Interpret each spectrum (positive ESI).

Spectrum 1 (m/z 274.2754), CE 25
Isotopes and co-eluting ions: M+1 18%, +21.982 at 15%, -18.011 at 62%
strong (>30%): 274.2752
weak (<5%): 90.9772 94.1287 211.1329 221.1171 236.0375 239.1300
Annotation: Tentative composition C16H36NO2+. Eluted at 805 s.

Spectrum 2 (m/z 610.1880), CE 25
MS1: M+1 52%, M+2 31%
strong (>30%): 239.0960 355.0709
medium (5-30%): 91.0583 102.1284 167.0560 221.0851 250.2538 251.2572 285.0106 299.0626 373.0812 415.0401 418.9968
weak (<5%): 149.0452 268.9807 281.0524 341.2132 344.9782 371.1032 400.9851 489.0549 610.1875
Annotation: Likely siloxane background ion. Eluted at 805 s.

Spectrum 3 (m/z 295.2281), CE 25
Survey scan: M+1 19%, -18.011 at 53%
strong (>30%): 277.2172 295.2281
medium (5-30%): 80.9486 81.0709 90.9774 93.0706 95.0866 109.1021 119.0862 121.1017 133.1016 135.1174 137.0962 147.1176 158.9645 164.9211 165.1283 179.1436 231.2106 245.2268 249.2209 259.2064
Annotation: The ion is C18H31O3+. Eluted at 807 s.

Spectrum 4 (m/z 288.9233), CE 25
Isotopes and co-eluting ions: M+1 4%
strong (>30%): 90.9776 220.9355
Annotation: Likely inorganic or metal-containing ion. This scan alone may not settle the call. Eluted at 806 s.

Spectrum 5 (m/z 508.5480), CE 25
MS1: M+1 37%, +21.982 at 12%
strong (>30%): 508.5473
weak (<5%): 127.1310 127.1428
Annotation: The ion is C34H70NO+. This scan alone may not settle the call. Eluted at 807 s.

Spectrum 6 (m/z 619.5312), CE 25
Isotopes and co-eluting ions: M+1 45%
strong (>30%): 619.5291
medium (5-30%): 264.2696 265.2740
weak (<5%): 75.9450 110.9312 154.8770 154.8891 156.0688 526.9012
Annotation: The ion is C37H72NaO5+. This scan alone may not settle the call. Eluted at 804 s.

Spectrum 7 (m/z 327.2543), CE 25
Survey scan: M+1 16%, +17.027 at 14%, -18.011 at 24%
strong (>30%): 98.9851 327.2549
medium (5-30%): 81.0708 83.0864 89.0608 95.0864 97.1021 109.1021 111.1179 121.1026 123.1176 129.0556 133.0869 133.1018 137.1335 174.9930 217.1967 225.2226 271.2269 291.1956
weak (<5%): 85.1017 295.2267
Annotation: The ion is C19H35O4+. This scan alone may not settle the call. Eluted at 808 s.

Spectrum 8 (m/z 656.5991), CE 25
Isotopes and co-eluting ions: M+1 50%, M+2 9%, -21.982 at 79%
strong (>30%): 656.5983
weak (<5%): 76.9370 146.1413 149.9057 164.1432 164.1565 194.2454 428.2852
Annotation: The ion is C41H79NNaO3+. This ion alone may not settle the call. Eluted at 806 s.

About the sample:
Source: Mus musculus
Mass spectrometer: Thermo Q Exactive Plus Orbitrap
Material: liver
Treatment: high-fat diet
Time: 16 weeks
Method: positive mode, reversed phase C18
Genotype: wild type
Sample: chromatography: Reversed phase; ACQUITY UPLC CSH C18 (100 x 2.1mm,1.7um)
Dataset: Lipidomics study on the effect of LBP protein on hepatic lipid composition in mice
